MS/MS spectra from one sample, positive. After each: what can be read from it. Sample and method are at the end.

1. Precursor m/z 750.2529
[97.0304,4]
[109.1030,8] C8H13+
[119.0858,9] C9H11+
[147.0427,4]
[147.0781,13]
[148.0489,2]
[148.0848,3]
[165.0903,6] C10H13O2+
[175.0376,4] C10H7O3+
[203.0342,100] C11H7O4+
[204.0378,9]
[367.1195,23]
[368.1216,7]
[369.1278,2]
[377.1799,2]
[384.1389,4]
[437.1982,2]
C42H40NO12+; most likely C21H18O6 as [2M+NH4]+. No structure assigned. This ion alone may not settle the call. (p = 0.78). Eluted at 3.5 min.

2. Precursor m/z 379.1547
[197.0624,2]
[217.0098,3]
[218.0197,11]
[233.0445,21] C12H9O5+ (loss of C11H14)
[234.0446,4]
[245.0385,4]
[262.0627,2]
[269.0381,14]
[277.0850,12] C18H13O3+ (loss of C5H10O2)
[279.0668,2]
[281.0419,2]
[293.0451,3]
[295.0583,4]
[305.0793,29] C19H13O4+ (loss of C4H10O)
[306.0807,10]
[307.0543,6]
[308.0674,8]
[323.0895,100] C19H15O5+ (loss of C4H8)
[324.0941,15]
C23H23O5+; most likely C23H22O5 as [M+H]+. No structure assigned. Likely class: Benzopyrans. (p = 0.79). Eluted at 4.5 min.

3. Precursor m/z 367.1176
[91.0547,9] C7H7+
[97.0282,6] C5H5O2+
[109.1021,3]
[117.0689,2]
[119.0860,9] C9H11+
[131.0484,4] C9H7O+
[147.0433,36] C9H7O2+
[147.0805,5] C10H11O+
[148.0456,2]
[159.0444,3]
[175.0372,8] C10H7O3+ (loss of C11H12O3)
[176.0418,3]
[203.0338,100] C11H7O4+ (loss of C10H12O2)
[204.0381,11]
C21H19O6+; most likely C21H18O6 as [M+H]+. No structure assigned. Likely class: Coumarins and derivatives. (p = 0.84). Eluted at 3.4 min.
Structure candidates for C21H18O6 [M+H]+, most likely first: 0.42 CC(=CCOc1c2ccoc2cc2oc(=O)ccc12)CC1C=C(C)C(=O)O1; 0.22 CC(=CCOc1c2occc2cc2ccc(=O)oc12)CC1C=C(C)C(=O)O1; 0.36 none of these

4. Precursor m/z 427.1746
[228.0412,2]
[243.0654,9] C14H11O4+ (loss of C10H16O3)
[256.0373,3]
[269.0452,3] C15H9O5+ (loss of C9H18O2)
[271.0573,11] C15H11O5+ (loss of C9H16O2)
[272.0657,4]
[284.0311,10]
[285.0397,5] C15H9O6+ (loss of C9H18O)
[287.0570,3] C15H11O6+ (loss of C9H16O)
[295.0592,3] C17H11O5+ (loss of C7H16O2)
[297.0356,3]
[298.0478,7]
[299.0547,48] C16H11O6+ (loss of C8H16O)
[300.0596,6]
[310.0810,2]
[313.0692,5] C17H13O6+ (loss of C7H14O)
[320.0652,4]
[323.0535,14]
[324.0546,3]
[325.1111,3]
[337.0705,2]
[338.0826,3]
[353.1024,29] C20H17O6+ (loss of C4H10O)
[354.1086,4]
[355.1161,6] C20H19O6+ (loss of C4H8O)
[371.1129,69] C20H19O7+ (loss of C4H8)
[372.1165,17]
[427.1759,100] C24H27O7+ precursor
C24H27O7+; most likely C24H26O7 as [M+H]+. No structure assigned. (p = 0.76). Eluted at 3.8 min.

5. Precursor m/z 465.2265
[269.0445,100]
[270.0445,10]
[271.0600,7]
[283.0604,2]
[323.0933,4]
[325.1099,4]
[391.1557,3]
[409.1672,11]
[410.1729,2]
Tentative composition C26H34NaO6+. This ion alone may not settle the call. (p = 0.66). Eluted at 4.0 min.

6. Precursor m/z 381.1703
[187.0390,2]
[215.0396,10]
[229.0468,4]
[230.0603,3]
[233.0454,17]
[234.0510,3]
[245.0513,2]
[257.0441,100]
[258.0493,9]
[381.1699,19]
Tentative composition C21H26NaO5+. This ion alone may not settle the call. Eluted at 4.0 min.

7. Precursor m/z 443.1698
[255.0650,5] C15H11O4+ (loss of C9H16O4)
[271.0599,7] C15H11O5+ (loss of C9H16O3)
[272.0688,6]
[283.0474,5] C12H11O8+ (loss of C12H16)
[284.0302,6]
[285.0380,12] C15H9O6+ (loss of C9H18O2)
[292.0757,10]
[295.0586,7] C17H11O5+ (loss of C7H16O3)
[296.0307,7]
[296.0615,6]
[297.0405,20] C16H9O6+ (loss of C8H18O2)
[299.0575,13] C16H11O6+ (loss of C8H16O2)
[311.0573,19] C17H11O6+ (loss of C7H16O2)
[313.0722,7] C17H13O6+ (loss of C7H14O2)
[320.0662,15]
[321.0760,27]
[323.0579,25]
[335.0909,38]
[336.0960,8]
[337.0718,17]
[338.0717,13]
[339.0790,6]
[353.1018,100] C20H17O6+ (loss of C4H10O2)
[354.1048,19]
[355.1201,20] C20H19O6+ (loss of C4H8O2)
[367.1171,11] C21H19O6+ (loss of C3H8O2)
[409.1661,46]
[410.1663,6]
Tentative composition C24H27O8+. Likely class: Benzopyrans. (p = 0.52). Eluted at 3.8 min.

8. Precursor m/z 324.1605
[91.0543,3]
[95.0499,2]
[103.0549,52] C8H7+
[104.0574,6]
[105.0443,10]
[131.0493,100] C9H7O+ (loss of C11H15NO2)
[132.0526,8]
[134.0948,8] C9H12N+ (loss of C11H10O3)
[135.0974,5]
[159.0083,2]
[264.1367,11] C18H18NO+ (loss of C2H4O2)
[265.1406,3]
C20H22NO3+; most likely C20H21NO3 as [M+H]+. No structure assigned. (p = 0.89). Eluted at 3.4 min.

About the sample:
Instrument: Maxis II HD Bruker q-TOF
Preparation in this study: Pooled pure compounds per plate column, analysed by LC-ESI-MS/MS on a Maxis II HD Bruker q-TOF in positive mode with one LC method.
Study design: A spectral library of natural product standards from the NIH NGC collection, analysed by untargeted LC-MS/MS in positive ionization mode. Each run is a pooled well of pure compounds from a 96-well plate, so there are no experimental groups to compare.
Run details: run type: standard
Project: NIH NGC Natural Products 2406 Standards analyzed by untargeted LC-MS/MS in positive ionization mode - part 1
Tags: Natural Products, NIH, Standards, Spectral libraries, Pure compounds
